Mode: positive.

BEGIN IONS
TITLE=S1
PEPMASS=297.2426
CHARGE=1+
55.0545 23 C4H7+
57.0337 5 C3H5O+
57.0701 4 C4H9+
67.0543 59 C5H7+
69.0699 34 C5H9+
71.0491 9 C4H7O+
79.0542 24 C6H7+
81.0698 82 C6H9+
83.0855 13 C6H11+
85.0647 7 C5H9O+
91.0541 11 C7H7+
93.0698 31 C7H9+
95.0854 83 C7H11+
97.0646 7 C6H9O+
97.1012 11 C7H13+
105.0697 9 C8H9+
107.0855 20 C8H11+
109.1012 36 C8H13+
119.0854 8 C9H11+
121.1012 22 C9H13+
123.1166 17 C9H15+
131.0856 8 C10H11+
133.1012 9 C10H13+
135.1166 14 C10H15+
137.1328 8 C10H17+
139.1116 4 C9H15O+
145.1008 6 C11H13+
147.1167 9 C11H15+
149.1326 5 C11H17+
161.1323 6 C12H17+
173.1321 5
243.2099 8 C18H27+
261.2205 24 C18H29O+
279.0741 8
279.2315 100 C18H31O2+
297.2413 16 C18H33O3+ precursor
END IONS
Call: Tentatively the lipid FA 18:1;O2 (C18H34O4, [M+H-H2O]+). RT 5.4 min.

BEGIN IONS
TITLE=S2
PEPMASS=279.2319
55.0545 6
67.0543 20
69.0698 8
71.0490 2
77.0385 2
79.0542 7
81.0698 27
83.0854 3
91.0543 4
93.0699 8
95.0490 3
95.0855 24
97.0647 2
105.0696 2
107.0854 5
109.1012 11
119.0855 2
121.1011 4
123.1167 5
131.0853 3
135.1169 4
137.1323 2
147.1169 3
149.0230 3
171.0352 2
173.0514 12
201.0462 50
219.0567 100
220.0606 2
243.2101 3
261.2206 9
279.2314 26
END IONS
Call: Ion formula C18H31O2+; adduct and structure open. RT 5.4 min.

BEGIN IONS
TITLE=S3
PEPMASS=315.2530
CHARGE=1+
55.0544 21 C4H7+
67.0543 62 C5H7+
69.0699 39 C5H9+
71.0491 6 C4H7O+
79.0541 26 C6H7+
81.0698 77 C6H9+
83.0490 8 C5H7O+
83.0854 13 C6H11+
85.0645 8 C5H9O+
91.0541 14 C7H7+
93.0699 36 C7H9+
95.0854 72 C7H11+
97.0648 10 C6H9O+
97.1010 13 C7H13+
105.0697 11 C8H9+
107.0854 20 C8H11+
109.1011 38 C8H13+
119.0856 12 C9H11+
121.1012 37 C9H13+
123.1168 17 C9H15+
131.0855 8 C10H11+
133.1012 11 C10H13+
135.1166 16 C10H15+
137.1325 8 C10H17+
139.1117 21 C9H15O+
145.1010 9 C11H13+
147.1168 10 C11H15+
149.1324 8 C11H17+
159.1172 6 C12H15+
161.1321 8 C12H17+
203.1277 25 C10H19O4+
243.2103 8 C18H27+
259.1898 10 C14H27O4+
261.2206 21 C18H29O+
279.2316 100 C18H31O2+
297.2443 15
END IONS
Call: Tentatively the lipid FA 18:1;O2 (C18H34O4, [M+H]+). RT 5.4 min.

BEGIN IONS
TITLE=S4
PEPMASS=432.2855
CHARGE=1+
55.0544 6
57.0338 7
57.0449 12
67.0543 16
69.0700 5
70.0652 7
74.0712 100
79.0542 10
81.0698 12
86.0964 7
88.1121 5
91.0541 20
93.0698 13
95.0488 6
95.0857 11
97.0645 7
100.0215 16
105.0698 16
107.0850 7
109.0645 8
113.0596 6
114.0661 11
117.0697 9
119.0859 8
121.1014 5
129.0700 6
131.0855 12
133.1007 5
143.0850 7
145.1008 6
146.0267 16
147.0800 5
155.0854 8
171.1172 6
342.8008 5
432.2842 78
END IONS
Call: Candidate ion formulas, none certain: C24H38N3O4+ (score 0.51, explains 89%). The first would be C24H37N3O4 as [M+H]+. If C24H38N3O4+: peaks explained: 171.1172 C13H15+, 155.0854 C12H11+, 147.0800 C10H11O+, 145.1008 C11H13+, 143.0850 C11H11+, 133.1007 C10H13+, 131.0855 C10H11+, 129.0700 C10H9+, 121.1014 C9H13+, 119.0859 C9H11+, 117.0697 C9H9+, 114.0661 C4H8N3O+, 113.0596 C6H9O2+, 109.0645 C7H9O+, 107.0850 C8H11+, 105.0698 C8H9+, 97.0645 C6H9O+, 95.0857 C7H11+, 95.0488 C6H7O+, 93.0698 C7H9+, 91.0541 C7H7+, 88.1121 C5H14N+, 86.0964 C5H12N+, 81.0698 C6H9+, 79.0542 C6H7+, 70.0652 C4H8N+, 69.0700 C5H9+, 67.0543 C5H7+, 57.0449 C2H5N2+, 57.0338 C3H5O+, 55.0544 C4H7+. RT 5.4 min.

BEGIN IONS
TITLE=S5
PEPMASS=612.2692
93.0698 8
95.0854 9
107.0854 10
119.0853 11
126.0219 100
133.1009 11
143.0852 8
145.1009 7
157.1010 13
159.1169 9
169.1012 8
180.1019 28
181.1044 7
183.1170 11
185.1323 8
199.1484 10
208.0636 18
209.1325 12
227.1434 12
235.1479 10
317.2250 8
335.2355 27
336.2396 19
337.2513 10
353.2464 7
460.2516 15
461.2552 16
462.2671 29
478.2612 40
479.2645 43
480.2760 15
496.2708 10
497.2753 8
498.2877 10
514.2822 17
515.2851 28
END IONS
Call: Ion C26H47N2O10S2+, likely [M+NH4]+ of C26H43NO10S2; structure open. The selected precursor is its M+1 isotope peak. RT 5.4 min.

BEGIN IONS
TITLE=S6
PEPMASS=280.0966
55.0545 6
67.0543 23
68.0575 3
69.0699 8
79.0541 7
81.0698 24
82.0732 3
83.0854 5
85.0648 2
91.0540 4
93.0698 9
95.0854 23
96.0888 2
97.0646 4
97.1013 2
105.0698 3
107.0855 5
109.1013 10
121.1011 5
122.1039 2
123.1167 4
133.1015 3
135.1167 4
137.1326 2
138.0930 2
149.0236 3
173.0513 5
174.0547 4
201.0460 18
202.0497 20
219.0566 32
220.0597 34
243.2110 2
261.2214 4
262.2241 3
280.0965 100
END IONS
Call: Mass differences fit C6H6 to 202.0497. Fragments with one fitting formula: 133.1015 C10H13+, 109.1013 C8H13+, 105.0698 C8H9+, 97.1013 C7H13+, 97.0646 C6H9O+, 95.0854 C7H11+, 93.0698 C7H9+, 91.0540 C7H7+, 85.0648 C5H9O+, 83.0854 C6H11+, 81.0698 C6H9+, 79.0541 C6H7+, 69.0699 C5H9+, 67.0543 C5H7+, 55.0545 C4H7+. RT 5.4 min.

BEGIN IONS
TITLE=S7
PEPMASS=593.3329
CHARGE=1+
55.0545 4
65.9257 4
83.0853 4
108.0806 2
120.0806 3
121.0886 4
136.0757 11 C8H10NO+
164.0705 12 C9H10NO2+
180.1017 7 C10H14NO2+
211.1225 16 C14H15N2+
212.1302 8
225.1382 12 C15H17N2+
226.1458 2
269.1281 4 C16H17N2O2+
270.1358 7
271.1437 9 C16H19N2O2+
283.1438 5 C17H19N2O2+
285.1592 35 C17H21N2O2+
299.1389 2
300.1427 2
343.1646 52 C19H23N2O4+
344.1721 100 C19H24N2O4+•
345.1754 3
467.2372 2
468.2482 17 C26H34N3O5+
469.2553 8
593.3319 77 C33H45N4O6+ precursor
END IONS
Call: Ion C33H45N4O6+, likely [M+H]+ of C33H44N4O6; structure open. RT 5.4 min.
Possible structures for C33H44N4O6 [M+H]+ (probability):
- 17% CCC1=C(C)C(CC2=NC(=Cc3[nH]c(CC4NC(=O)C(C)C4CC)c(C)c3CCC(=O)O)C(CCC(=O)O)=C2C)NC1=O (in silico)
- 83% none of these

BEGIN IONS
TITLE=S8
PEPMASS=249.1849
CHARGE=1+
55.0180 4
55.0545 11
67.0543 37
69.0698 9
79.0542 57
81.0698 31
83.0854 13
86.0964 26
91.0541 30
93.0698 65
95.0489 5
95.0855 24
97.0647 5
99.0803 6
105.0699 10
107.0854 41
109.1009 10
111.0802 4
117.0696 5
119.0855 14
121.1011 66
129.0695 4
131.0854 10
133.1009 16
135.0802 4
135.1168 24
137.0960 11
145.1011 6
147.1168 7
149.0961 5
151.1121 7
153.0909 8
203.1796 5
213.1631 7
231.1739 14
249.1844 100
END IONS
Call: Mass differences fit H2O to 231.1739. Fragments with one fitting formula: 151.1121 C10H15O+, 149.0961 C10H13O+, 147.1168 C11H15+, 145.1011 C11H13+, 137.0960 C9H13O+, 135.1168 C10H15+, 135.0802 C9H11O+, 133.1009 C10H13+, 131.0854 C10H11+, 121.1011 C9H13+, 119.0855 C9H11+, 117.0696 C9H9+, 111.0802 C7H11O+, 109.1009 C8H13+, 107.0854 C8H11+, 105.0699 C8H9+, 99.0803 C6H11O+, 97.0647 C6H9O+, 95.0855 C7H11+, 95.0489 C6H7O+, 93.0698 C7H9+, 91.0541 C7H7+, 86.0964 C5H12N+, 83.0854 C6H11+, 81.0698 C6H9+, 79.0542 C6H7+, 69.0698 C5H9+, 67.0543 C5H7+, 55.0545 C4H7+, 55.0180 C3H3O+. Often a marker: 91.0541 (benzyl or tropylium), 86.0964 (leucine or isoleucine immonium); isomers are possible. RT 5.4 min.

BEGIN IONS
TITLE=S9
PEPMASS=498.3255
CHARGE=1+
79.0541 12 C6H7+
81.0697 20 C6H9+
91.0541 10 C7H7+
93.0699 21 C7H9+
95.0855 17 C7H11+
98.0601 22 C5H8NO+
105.0698 24 C8H9+
107.0855 20 C8H11+
108.0478 49 C3H10NOS+
119.0858 20 C9H11+
121.1009 12 C9H13+
126.0219 85 C2H8NO3S+
131.0858 17 C10H11+
133.1013 13 C10H13+
143.0858 11 C11H11+
145.1010 20 C11H13+
147.1166 12 C11H15+
157.1009 19 C12H13+
159.1168 21 C12H15+
171.1160 13 C13H15+
183.1168 11 C14H15+
185.1324 17 C14H17+
199.1483 22 C15H19+
208.0635 16 C7H14NO4S+
209.1325 31 C16H17+
211.1488 12 C16H19+
213.1642 14 C16H21+
227.1427 19 C16H19O+
227.1783 13 C17H23+
319.2416 35 C24H31+
337.2519 76 C24H33O+
380.2939 31 C26H38NO+
398.3043 11 C26H40NO2+
444.2931 48 C27H42NO2S+
462.2619 100
498.3207 11 C27H48NO5S+ precursor
END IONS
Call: Tentative composition C27H48NO5S+. RT 5.5 min.

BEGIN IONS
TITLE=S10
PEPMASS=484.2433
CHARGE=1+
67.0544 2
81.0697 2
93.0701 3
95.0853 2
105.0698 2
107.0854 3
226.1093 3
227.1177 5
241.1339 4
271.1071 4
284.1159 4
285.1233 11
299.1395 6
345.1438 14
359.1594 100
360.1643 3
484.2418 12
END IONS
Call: Candidate ion formulas, none certain: C26H34N3O6+ (score 0.11, explains 96%). RT 5.5 min.

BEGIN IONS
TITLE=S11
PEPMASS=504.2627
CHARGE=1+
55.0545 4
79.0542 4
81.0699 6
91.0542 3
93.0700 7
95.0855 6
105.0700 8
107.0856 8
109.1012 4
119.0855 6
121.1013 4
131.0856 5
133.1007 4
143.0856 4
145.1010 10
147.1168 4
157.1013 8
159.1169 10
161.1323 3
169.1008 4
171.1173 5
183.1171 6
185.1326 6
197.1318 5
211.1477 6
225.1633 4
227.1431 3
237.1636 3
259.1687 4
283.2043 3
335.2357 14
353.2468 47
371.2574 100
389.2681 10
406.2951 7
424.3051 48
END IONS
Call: Ion formula C24H42NO8S+; adduct and structure open. RT 5.5 min.

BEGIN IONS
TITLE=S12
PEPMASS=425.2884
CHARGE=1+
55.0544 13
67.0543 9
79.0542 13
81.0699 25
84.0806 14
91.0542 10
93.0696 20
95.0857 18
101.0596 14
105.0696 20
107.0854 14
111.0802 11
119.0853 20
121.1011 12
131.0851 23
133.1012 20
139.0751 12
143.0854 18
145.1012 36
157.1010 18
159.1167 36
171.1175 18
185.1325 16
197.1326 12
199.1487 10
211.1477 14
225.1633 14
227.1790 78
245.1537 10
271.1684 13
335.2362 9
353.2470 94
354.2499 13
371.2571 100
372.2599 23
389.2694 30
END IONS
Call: Mass differences fit 3 H2O to 371.2571. Fragments with one fitting formula: 159.1167 C12H15+, 157.1010 C12H13+, 145.1012 C11H13+, 143.0854 C11H11+, 133.1012 C10H13+, 131.0851 C10H11+, 121.1011 C9H13+, 119.0853 C9H11+, 111.0802 C7H11O+, 107.0854 C8H11+, 105.0696 C8H9+, 101.0596 C5H9O2+, 95.0857 C7H11+, 93.0696 C7H9+, 91.0542 C7H7+, 84.0806 C5H10N+, 81.0699 C6H9+, 79.0542 C6H7+, 67.0543 C5H7+, 55.0544 C4H7+. RT 5.5 min.

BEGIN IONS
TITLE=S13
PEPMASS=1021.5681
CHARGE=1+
81.0698 15 C6H9+
93.0699 13 C7H9+
95.0854 14 C7H11+
105.0699 16 C8H9+
107.0854 17 C8H11+
119.0856 18 C9H11+
121.1010 9 C9H13+
126.0219 100
133.1010 17 C10H13+
135.1169 10 C10H15+
143.0850 10 C11H11+
145.1011 17 C11H13+
147.1165 11 C11H15+
157.1011 23 C12H13+
159.1163 26 C12H15+
161.1321 11 C12H17+
171.1168 12 C13H15+
183.1159 11 C14H15+
185.1322 19 C14H17+
199.1486 25 C15H19+
208.0634 25
209.1325 32 C16H17+
213.1636 20 C16H21+
227.1433 27 C16H19O+
227.1792 16 C17H23+
241.1954 9 C18H25+
319.2405 32 C24H31+
337.2519 74 C24H33O+
355.2621 43 C24H35O2+
373.2719 25 C24H37O3+
374.2757 10
462.2662 100
480.2773 51
498.2880 90
516.2991 48
533.3257 45
END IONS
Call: Tentative composition C54H85O18+. Another ion of the same compound would help confirm this. RT 5.6 min.

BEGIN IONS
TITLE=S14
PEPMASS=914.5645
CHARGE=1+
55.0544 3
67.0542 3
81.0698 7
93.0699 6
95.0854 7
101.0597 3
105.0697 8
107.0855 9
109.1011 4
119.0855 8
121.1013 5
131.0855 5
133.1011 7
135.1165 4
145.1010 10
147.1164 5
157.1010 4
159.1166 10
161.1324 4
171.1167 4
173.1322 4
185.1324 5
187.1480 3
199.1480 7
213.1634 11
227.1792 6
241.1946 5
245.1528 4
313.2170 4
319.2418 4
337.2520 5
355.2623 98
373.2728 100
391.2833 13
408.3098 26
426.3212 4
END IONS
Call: Fragments with one fitting formula: 159.1166 C12H15+, 147.1164 C11H15+, 145.1010 C11H13+, 133.1011 C10H13+, 131.0855 C10H11+, 119.0855 C9H11+, 107.0855 C8H11+, 105.0697 C8H9+, 95.0854 C7H11+, 93.0699 C7H9+, 81.0698 C6H9+. RT 5.6 min.

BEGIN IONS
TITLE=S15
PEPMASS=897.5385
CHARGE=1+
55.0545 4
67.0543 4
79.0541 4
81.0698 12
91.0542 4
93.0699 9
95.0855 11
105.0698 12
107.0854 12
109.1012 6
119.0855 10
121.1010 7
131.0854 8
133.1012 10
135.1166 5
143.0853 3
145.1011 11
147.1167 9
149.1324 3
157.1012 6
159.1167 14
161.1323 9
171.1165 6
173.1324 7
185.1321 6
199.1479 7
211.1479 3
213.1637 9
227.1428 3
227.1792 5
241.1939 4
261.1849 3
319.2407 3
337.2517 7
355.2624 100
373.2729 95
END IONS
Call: Fragments with one fitting formula: 173.1324 C13H17+, 171.1165 C13H15+, 161.1323 C12H17+, 159.1167 C12H15+, 157.1012 C12H13+, 147.1167 C11H15+, 145.1011 C11H13+, 133.1012 C10H13+, 131.0854 C10H11+, 121.1010 C9H13+, 119.0855 C9H11+, 109.1012 C8H13+, 107.0854 C8H11+, 105.0698 C8H9+, 95.0855 C7H11+, 93.0699 C7H9+, 81.0698 C6H9+. RT 5.6 min.

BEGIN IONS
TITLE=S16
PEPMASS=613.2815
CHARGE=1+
55.0545 7 C4H7+
67.0543 5 C5H7+
81.0697 10 C6H9+
93.0700 7 C7H9+
95.0854 10 C7H11+
105.0699 14 C8H9+
107.0855 11 C8H11+
109.1012 5 C8H13+
119.0855 11 C9H11+
121.1013 7 C9H13+
126.0219 73 C2H8NO3S+
131.0854 7 C10H11+
133.1011 9 C10H13+
143.0854 7 C11H11+
145.1010 11 C11H13+
147.1170 7 C11H15+
157.1009 13 C12H13+
159.1167 15 C12H15+
169.1011 6 C13H13+
171.1168 9 C13H15+
183.1168 9 C14H15+
185.1322 9 C14H17+
199.1483 15 C15H19+
208.0636 11 C7H14NO4S+
209.1322 27
211.1479 7 C16H19+
213.1635 11 C16H21+
225.1637 5 C17H21+
227.1428 17 C16H19O+
227.1789 8 C17H23+
319.2415 21
337.2517 34
462.2666 100
480.2773 51
498.2877 42
516.2981 17 C26H46NO7S+
END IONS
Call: Ion formula C26H49N2O10S2+; adduct and structure open. RT 5.6 min.

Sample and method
Species: Mus musculus
Instrument: Q Exactive
Strain: C57BL/6J
Method: Q Exactive
Material: feces
Study: Hyperglycemic Gut Antibiotic Resilience
